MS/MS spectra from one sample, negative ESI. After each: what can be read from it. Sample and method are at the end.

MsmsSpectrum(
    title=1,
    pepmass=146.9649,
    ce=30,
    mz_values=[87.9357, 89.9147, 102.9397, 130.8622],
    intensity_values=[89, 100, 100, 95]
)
Likely inorganic or metal-containing ion. Eluted at 1.3 min.

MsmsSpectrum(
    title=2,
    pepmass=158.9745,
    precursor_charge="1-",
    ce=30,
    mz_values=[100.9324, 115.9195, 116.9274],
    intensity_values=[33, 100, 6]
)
Likely inorganic or metal-containing ion. Eluted at 1.3 min.

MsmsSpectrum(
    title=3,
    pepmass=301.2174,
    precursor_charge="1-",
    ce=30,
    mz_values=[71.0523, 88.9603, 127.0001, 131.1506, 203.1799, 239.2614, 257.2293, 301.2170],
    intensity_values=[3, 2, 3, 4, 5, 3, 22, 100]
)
Ion formula C20H29O2-; adduct and structure open. This scan alone may not settle the call. Eluted at 1.4 min.

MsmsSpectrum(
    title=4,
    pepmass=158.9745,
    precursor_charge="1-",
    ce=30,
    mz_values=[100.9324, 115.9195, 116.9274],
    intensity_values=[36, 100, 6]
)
Likely inorganic or metal-containing ion. Eluted at 1.4 min.

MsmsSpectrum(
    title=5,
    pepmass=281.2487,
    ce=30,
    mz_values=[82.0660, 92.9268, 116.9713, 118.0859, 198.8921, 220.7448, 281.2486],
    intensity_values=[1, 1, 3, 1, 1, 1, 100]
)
Likely inorganic or metal-containing ion. This scan alone may not settle the call. Eluted at 1.4 min.

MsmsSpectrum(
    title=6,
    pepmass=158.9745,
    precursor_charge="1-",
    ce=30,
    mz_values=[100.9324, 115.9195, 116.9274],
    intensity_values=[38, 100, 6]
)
Likely inorganic or metal-containing ion. Eluted at 1.4 min.

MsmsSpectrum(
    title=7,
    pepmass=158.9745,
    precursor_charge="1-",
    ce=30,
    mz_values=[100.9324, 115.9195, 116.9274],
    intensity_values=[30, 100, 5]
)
Likely inorganic or metal-containing ion. Eluted at 1.5 min.

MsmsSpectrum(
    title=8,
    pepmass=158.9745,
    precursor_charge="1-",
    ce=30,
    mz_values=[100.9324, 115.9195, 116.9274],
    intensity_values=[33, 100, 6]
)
Likely inorganic or metal-containing ion. Eluted at 1.5 min.

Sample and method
Source: Homo sapiens
Instrument: Thermo Q Exactive HF hybrid Orbitrap
Study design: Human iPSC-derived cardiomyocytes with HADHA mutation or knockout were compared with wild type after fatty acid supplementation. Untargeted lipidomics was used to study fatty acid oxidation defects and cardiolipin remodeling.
Run details: genotype: HADHA mutant; mass range: lowmz; treatment: fatty acid supplementation; material: iPSC-derived cardiomyocytes; method: reversed phase C18, negative mode; time: 6 days
Study: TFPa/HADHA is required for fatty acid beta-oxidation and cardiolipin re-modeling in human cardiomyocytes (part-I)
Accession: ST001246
